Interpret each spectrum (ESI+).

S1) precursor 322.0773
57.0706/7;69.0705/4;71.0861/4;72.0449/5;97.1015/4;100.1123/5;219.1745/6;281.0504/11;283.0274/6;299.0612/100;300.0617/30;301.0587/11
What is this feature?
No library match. Formula: undetermined. By mass alone: 100.1123 C6H14N+, 72.0449 C3H6NO+. Elutes at 3895 s.

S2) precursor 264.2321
119.0604/17;146.0710/20;195.0914/15;219.1739/100 <C15H23O+ (C2H7N lost)>;220.1774/19;225.0423/7;264.2315/4 <C17H30NO+ (precursor)>
Best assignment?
Best ion formula, uncertain: C17H30NO+. Likely class: Benzene and substituted derivatives. Elutes at 3895 s.

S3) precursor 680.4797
55.0298/5;57.0706/5 <C4H9+>;219.1739/8 <C15H23O+>;439.2025/23 <C26H32O4P+>;440.2063/5;495.2651/100 <C30H40O4P+>;496.2685/32;551.3276/33 <C34H48O4P+>;552.3312/13;607.3900/6 <C38H56O4P+ (C4H11N lost)>
Identity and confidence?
Tentatively Tris(2,4-di-tert-butylphenyl)phosphate, CC(C)(C)c1ccc(OP(=O)(Oc2ccc(C(C)(C)C)cc2C(C)(C)C)Oc2ccc(C(C)(C)C)cc2C(C)(C)C)c(C(C)(C)C)c1 or a related isomer (C42H63O4P, [M+NH4]+). Elutes at 3897 s.
Chance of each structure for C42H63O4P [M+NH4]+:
- Tris(2,4-di-tert-butylphenyl)phosphate, CC(C)(C)c1ccc(OP(=O)(Oc2ccc(C(C)(C)C)cc2C(C)(C)C)Oc2ccc(C(C)(C)C)cc2C(C)(C)C)c(C(C)(C)C)c1 0.42
- tris(3,5-ditert-butylphenyl) phosphate, CC(C)(C)c1cc(OP(=O)(Oc2cc(C(C)(C)C)cc(C(C)(C)C)c2)Oc2cc(C(C)(C)C)cc(C(C)(C)C)c2)cc(C(C)(C)C)c1 0.05
- none of these 0.53

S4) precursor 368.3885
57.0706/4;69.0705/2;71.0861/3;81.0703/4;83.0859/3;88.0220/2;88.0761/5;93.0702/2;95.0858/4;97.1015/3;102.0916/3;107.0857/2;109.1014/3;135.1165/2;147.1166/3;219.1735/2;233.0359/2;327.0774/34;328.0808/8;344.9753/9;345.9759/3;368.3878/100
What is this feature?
Best ion formula, uncertain: C24H50NO+. The call may need more than this one scan. Elutes at 3897 s.

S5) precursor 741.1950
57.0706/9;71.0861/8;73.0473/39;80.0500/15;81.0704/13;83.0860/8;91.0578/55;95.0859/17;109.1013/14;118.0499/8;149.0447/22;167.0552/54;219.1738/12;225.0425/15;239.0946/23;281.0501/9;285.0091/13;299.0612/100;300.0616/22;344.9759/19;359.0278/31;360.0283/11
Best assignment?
Likely siloxane background ion. Elutes at 3898 s.

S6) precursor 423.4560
55.0549/17 <C4H7+>;57.0706/73 <C4H9+>;67.0549/17 <C5H7+>;69.0705/78 <C5H9+>;71.0861/50 <C5H11+>;81.0703/81 <C6H9+>;83.0860/62 <C6H11+>;85.1016/35 <C6H13+>;89.0601/100;95.0859/64 <C7H11+>;97.1014/70 <C7H13+>;107.0856/18;109.1013/41 <C8H13+>;111.1170/39 <C8H15+>;121.1012/20;123.1168/20 <C9H15+>;133.0858/60;135.1167/17;165.0907/66;167.0700/35;212.1177/27;327.0774/38
What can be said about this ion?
C29H59O+; most likely C29H58O as [M+H]+. No structure assigned. Elutes at 3898 s.

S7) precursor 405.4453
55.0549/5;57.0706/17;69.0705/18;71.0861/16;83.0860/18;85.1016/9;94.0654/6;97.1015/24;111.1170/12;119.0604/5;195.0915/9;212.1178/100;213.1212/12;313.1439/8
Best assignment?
Best ion formula, uncertain: C29H57+. This ion alone may not settle the call. Much of the strong signal is not assigned to this ion. Elutes at 3899 s.

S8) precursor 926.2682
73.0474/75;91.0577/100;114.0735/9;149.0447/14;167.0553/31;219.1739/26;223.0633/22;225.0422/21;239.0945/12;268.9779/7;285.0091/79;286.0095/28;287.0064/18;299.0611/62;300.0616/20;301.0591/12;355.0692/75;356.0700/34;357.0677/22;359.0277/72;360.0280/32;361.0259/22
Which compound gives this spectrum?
Likely siloxane background ion. Elutes at 3899 s.

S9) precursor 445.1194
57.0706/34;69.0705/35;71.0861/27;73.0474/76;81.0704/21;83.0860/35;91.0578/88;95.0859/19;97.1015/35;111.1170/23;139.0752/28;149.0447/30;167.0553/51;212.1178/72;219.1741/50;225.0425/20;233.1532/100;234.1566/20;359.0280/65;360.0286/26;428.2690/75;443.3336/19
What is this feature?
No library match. Formula: undetermined. By mass alone: 149.0447 C5H9O5+, 111.1170 C8H15+, 97.1015 C7H13+, 95.0859 C7H11+, 83.0860 C6H11+, 81.0704 C6H9+. Elutes at 3900 s.

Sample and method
Sample origin: Nelumbo nucifera
Acquired on: Q Exactive
Study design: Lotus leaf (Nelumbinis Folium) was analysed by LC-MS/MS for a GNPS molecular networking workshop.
Material: leaf
Method: Q Exactive
Study: Workshop molecular network
Tags: Lotus leaf (Nelumbinis Folium), GNPS
